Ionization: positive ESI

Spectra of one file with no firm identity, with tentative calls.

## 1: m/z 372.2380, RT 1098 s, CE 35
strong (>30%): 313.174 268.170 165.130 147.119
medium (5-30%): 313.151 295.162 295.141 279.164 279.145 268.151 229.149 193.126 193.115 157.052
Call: Tentative composition C19H34NO6+. Much of the strong signal is not assigned to this ion.

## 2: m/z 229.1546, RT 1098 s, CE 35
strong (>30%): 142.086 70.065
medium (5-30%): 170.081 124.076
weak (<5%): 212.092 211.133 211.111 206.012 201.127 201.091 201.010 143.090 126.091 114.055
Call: Tentatively Tmap, CC(C(=O)N1CCCC1C(=O)[O-])[N+](C)(C)C (C11H21N2O3, [M]+).
Ranked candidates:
- Tmap, CC(C(=O)N1CCCC1C(=O)[O-])[N+](C)(C)C as [M]+ 64%
- C[N+](C)(C)CCC(=O)N1CCCC1C(=O)O as [M]+ (in silico) 3%
- none of these 33%

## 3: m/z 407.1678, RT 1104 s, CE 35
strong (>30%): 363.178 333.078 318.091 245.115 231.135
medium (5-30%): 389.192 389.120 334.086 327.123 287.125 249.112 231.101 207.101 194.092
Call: Fragment formulas: 363.178 C18H28NaO6+, 231.135 C13H20NaO2+, 207.101 C12H15O3+. Tentative composition C19H28NaO8+.

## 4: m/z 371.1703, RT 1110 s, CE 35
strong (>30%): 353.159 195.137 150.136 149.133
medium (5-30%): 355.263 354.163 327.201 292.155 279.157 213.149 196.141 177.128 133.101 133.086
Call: Main product ions: 353.159 C18H25O7+, 195.137 C12H19O2+, 149.133 C11H17+. Tentative composition C18H27O8+.

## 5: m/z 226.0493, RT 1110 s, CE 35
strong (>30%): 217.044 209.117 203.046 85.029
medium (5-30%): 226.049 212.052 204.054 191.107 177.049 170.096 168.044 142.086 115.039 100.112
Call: Likely calcium adduct ion: CaC6H17NO3Cl+.

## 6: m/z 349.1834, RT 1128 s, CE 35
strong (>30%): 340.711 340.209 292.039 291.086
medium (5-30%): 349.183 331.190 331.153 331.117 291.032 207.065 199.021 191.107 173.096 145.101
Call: Tentative composition C12H25N6O6+. This spectrum alone may not be enough to confirm it. Much of the strong signal is not assigned to this ion.

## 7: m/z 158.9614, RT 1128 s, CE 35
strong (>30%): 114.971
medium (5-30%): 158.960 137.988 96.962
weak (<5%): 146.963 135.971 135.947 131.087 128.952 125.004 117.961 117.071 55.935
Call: Reads as inorganic or metal-containing ion.

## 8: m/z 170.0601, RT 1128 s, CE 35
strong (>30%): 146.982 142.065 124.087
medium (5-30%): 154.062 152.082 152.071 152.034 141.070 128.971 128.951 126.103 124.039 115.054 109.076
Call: Tentative composition C11H8NO+. This spectrum alone may not be enough to confirm it. Much of the strong signal is not assigned to this ion.

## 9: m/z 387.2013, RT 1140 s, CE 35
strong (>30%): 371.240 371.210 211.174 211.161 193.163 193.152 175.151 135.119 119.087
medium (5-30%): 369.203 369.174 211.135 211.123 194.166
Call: C19H31O8+; most likely C19H30O8 as [M+H]+. No structure assigned. Much of the strong signal is not assigned to this ion.

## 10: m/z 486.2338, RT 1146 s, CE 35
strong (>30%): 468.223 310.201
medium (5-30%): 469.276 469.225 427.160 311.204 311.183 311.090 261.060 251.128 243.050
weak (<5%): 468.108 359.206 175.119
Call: Fragment formulas: 468.223 C23H34NO9+, 427.160 C20H27O10+, 310.201 C17H28NO4+, 261.060 C10H13O8+, 251.128 C14H19O4+, 243.050 C10H11O7+. Tentative composition C23H36NO10+.

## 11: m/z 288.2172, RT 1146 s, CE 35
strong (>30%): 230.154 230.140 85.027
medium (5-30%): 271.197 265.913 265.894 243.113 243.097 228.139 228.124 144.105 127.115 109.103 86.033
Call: Ion formula C15H30NO4+; adduct and structure open. Much of the strong signal is not assigned to this ion.

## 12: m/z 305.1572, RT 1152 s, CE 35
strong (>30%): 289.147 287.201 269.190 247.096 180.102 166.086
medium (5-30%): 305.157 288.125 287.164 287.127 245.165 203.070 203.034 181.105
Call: Tentative composition C12H26NaO7+. This spectrum alone may not be enough to confirm it. Much of the strong signal is not assigned to this ion.

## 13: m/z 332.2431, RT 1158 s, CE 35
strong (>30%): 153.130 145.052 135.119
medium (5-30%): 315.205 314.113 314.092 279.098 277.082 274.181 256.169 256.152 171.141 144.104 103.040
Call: Tentative composition C17H34NO5+. Much of the strong signal is not assigned to this ion.

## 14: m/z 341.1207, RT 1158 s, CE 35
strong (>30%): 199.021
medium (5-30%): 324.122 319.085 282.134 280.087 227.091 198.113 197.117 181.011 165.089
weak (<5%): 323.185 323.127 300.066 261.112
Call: Assigned ions: 227.091 C11H15O5+, 199.021 C6H8NaO6+. Tentative composition C14H22NaO8+.

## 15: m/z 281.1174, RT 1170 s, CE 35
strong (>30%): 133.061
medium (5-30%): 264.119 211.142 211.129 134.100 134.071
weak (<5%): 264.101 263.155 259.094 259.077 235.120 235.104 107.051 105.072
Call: Tentative composition C18H17O3+. Much of the strong signal is not assigned to this ion.
